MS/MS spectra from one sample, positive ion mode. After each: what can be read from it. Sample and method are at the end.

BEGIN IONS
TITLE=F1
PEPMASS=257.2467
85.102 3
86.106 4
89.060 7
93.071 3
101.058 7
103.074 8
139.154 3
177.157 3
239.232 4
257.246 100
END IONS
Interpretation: Composition C16H33O2+; not identified further. tR 458 s.

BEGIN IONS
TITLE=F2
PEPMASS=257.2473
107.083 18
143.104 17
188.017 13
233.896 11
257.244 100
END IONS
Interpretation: Composition C16H33O2+; not identified further. This scan alone may not settle the call. tR 460 s.

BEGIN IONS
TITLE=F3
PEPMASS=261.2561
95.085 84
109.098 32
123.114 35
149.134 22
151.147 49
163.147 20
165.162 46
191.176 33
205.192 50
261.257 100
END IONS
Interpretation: Composition C19H33+; not identified further. This scan alone may not settle the call. tR 462 s.

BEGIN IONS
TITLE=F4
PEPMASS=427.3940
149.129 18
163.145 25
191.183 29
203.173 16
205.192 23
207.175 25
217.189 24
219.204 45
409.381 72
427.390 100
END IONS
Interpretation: Composition C30H51O+; not identified further. tR 470 s.

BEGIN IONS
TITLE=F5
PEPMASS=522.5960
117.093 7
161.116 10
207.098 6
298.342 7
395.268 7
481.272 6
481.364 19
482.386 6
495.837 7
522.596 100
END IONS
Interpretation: Tentative composition C36H76N+. This scan alone may not settle the call. tR 472 s.

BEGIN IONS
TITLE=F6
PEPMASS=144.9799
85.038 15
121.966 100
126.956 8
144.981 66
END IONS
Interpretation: Likely inorganic or metal-containing ion. This scan alone may not settle the call. Estimated probability 0.77. tR 476 s.

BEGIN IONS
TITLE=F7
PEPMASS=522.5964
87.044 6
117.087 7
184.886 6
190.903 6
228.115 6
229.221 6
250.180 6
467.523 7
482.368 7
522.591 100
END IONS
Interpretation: Tentative composition C36H76N+. tR 478 s.

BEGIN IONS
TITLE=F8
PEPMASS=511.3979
117.090 36 C6H13O2+
164.116 15
176.926 12
185.186 12
261.220 100 C18H29O+
262.220 25
319.262 47 C21H35O2+
379.263 16
487.358 14
511.397 18 precursor
END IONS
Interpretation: Tentative composition C30H55O6+. Estimated probability 0.66. tR 478 s.
Ranked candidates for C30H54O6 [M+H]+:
CCCCCCCCCc1ccccc1OCC(C)OCC(C)OCC(C)OCC(C)OCC(C)O 0.10
CCCCCCCCCc1ccccc1OC(C)COC(C)COC(C)COC(C)COC(C)CO 0.04
other 0.86

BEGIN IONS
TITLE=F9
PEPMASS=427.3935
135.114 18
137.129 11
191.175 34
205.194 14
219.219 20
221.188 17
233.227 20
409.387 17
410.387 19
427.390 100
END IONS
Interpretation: Tentative composition C30H51O+. tR 479 s.

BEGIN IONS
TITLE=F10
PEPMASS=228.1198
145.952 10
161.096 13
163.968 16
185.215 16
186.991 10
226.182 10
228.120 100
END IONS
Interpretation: Composition C9H19NNaO4+; not identified further. Another ion of the same compound would help confirm this. tR 480 s.

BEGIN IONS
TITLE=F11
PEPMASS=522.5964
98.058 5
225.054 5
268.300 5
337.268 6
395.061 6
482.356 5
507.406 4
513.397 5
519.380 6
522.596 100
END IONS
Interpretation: Tentative composition C36H76N+. This scan alone may not settle the call. tR 481 s.

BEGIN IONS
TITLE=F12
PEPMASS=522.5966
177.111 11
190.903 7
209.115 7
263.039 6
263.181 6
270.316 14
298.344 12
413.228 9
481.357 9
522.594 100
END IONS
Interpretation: Tentative composition C36H76N+. tR 483 s.

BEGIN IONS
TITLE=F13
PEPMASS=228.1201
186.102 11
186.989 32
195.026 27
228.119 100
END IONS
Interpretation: Composition C9H19NNaO4+; not identified further. Another ion of the same compound would help confirm this. tR 484 s.

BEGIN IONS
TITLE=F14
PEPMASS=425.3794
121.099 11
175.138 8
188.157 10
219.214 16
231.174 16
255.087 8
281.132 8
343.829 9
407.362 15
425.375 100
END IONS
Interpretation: Tentative composition C30H49O+. tR 484 s.

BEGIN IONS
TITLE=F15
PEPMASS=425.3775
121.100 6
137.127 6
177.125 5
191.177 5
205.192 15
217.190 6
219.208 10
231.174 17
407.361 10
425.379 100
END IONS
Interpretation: Composition C30H49O+; not identified further. tR 485 s.

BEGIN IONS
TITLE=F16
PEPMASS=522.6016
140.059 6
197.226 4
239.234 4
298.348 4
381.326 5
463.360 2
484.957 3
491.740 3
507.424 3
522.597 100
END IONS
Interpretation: Tentative composition C36H76N+. This scan alone may not settle the call. tR 487 s.

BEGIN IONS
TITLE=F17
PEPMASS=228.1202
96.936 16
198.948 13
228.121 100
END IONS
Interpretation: Composition C9H19NNaO4+; not identified further. Another ion of the same compound would help confirm this. tR 488 s.

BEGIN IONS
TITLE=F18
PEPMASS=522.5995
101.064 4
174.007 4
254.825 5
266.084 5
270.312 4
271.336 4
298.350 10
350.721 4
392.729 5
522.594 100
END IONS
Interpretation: Tentative composition C36H76N+. This scan alone may not settle the call. tR 489 s.

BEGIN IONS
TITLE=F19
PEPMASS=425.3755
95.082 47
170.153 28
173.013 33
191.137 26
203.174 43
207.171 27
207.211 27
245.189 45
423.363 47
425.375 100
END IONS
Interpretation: Composition C30H49O+; not identified further. This scan alone may not settle the call. Some main peaks are unassigned, so the spectrum may be mixed. tR 489 s.

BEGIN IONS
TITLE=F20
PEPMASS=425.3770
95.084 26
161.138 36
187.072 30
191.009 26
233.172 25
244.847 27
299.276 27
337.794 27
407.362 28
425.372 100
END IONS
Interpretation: Tentative composition C30H49O+. This scan alone may not settle the call. Some main peaks are unassigned, so the spectrum may be mixed. tR 491 s.

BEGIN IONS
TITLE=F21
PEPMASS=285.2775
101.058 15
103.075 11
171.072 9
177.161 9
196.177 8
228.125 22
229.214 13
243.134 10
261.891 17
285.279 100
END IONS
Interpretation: Composition C18H37O2+; not identified further. This scan alone may not settle the call. tR 492 s.

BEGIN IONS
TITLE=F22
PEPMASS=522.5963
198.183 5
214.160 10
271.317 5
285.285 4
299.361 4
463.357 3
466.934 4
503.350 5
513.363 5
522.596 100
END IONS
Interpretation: Tentative composition C36H76N+. tR 500 s.

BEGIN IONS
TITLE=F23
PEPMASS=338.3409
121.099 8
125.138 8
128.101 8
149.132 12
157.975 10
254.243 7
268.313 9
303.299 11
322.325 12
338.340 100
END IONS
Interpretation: Tentative composition C22H44NO+. tR 501 s.

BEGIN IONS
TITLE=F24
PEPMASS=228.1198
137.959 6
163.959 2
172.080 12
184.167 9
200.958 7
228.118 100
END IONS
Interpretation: Composition C9H19NNaO4+; not identified further. Another ion of the same compound would help confirm this. tR 501 s.

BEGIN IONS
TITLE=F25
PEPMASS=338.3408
95.085 4 C7H11+
97.099 3
109.099 3 C8H13+
111.114 3
114.091 2 C6H12NO+
121.099 3 C9H13+
135.117 2 C10H15+
303.298 5
321.314 12 C22H41O+
338.340 100 precursor
END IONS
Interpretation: A weak lead: FA 22:1 amide, C22H43NO, [M+H]+. Estimated probability 0.58. tR 502 s.

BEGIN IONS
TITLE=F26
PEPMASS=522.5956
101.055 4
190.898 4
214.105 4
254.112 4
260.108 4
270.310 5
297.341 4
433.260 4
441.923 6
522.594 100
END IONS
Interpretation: Tentative composition C36H76N+. This scan alone may not settle the call. tR 502 s.

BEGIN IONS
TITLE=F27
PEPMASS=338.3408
95.083 2
97.099 4 C7H13+
114.090 3 C6H12NO+
125.130 2
135.119 2
139.145 2
254.246 2 C16H32NO+
303.307 2 C22H39+
321.315 12 C22H41O+
338.341 100 precursor
END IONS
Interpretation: Likely the lipid FA 22:1 amide (C22H43NO, [M+H]+). Estimated probability 0.75. tR 503 s.

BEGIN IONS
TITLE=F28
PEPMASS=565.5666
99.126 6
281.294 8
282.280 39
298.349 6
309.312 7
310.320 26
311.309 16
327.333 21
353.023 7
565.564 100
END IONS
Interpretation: Composition C36H73N2O2+; not identified further. This scan alone may not settle the call. tR 506 s.

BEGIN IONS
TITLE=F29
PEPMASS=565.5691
174.138 9
281.296 16 C18H37N2+
282.277 100 C18H36NO+
283.283 25
299.307 19 C18H39N2O+
309.327 10 C20H41N2+
310.307 95 C20H40NO+
311.312 17
327.332 42
485.394 12
END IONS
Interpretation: Tentatively N-[2-(hexadecanoylamino)ethyl]octadecanamide, CCCCCCCCCCCCCCCCCC(=O)NCCNC(=O)CCCCCCCCCCCCCCC or a related isomer (C36H72N2O2, [M+H]+). This scan alone may not settle the call. Estimated probability 0.69. tR 508 s.
Ranked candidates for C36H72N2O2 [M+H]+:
N-[2-(hexadecanoylamino)ethyl]octadecanamide, CCCCCCCCCCCCCCCCCC(=O)NCCNC(=O)CCCCCCCCCCCCCCC 0.69
other 0.31

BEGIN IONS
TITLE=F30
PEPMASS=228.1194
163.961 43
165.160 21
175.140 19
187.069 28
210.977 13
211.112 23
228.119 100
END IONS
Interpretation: Tentative composition C9H19NNaO4+. Another ion of the same compound would help confirm this. Some main peaks are unassigned, so the spectrum may be mixed. tR 508 s.

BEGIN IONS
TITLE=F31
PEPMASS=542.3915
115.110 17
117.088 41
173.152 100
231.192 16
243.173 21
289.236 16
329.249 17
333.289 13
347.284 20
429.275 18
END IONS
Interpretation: Unknown. tR 508 s.

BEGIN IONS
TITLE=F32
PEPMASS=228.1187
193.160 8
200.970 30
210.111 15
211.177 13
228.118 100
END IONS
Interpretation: Composition C9H19NNaO4+; not identified further. Another ion of the same compound would help confirm this. tR 510 s.

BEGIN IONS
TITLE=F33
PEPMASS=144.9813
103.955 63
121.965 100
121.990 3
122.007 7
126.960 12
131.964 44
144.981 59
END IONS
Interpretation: Likely inorganic or metal-containing ion. Estimated probability 0.80. tR 513 s.

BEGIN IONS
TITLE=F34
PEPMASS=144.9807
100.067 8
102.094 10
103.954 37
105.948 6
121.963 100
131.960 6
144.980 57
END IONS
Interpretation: Reads as iron adduct ion (FeC3H7NO2+). This scan alone may not settle the call. Estimated probability 0.93. tR 515 s.

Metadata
Organism: Homo sapiens
Mass spectrometer: maXis
Preparation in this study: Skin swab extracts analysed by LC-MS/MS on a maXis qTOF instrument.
This injection: material: skin swab extract
Study: skin swabs
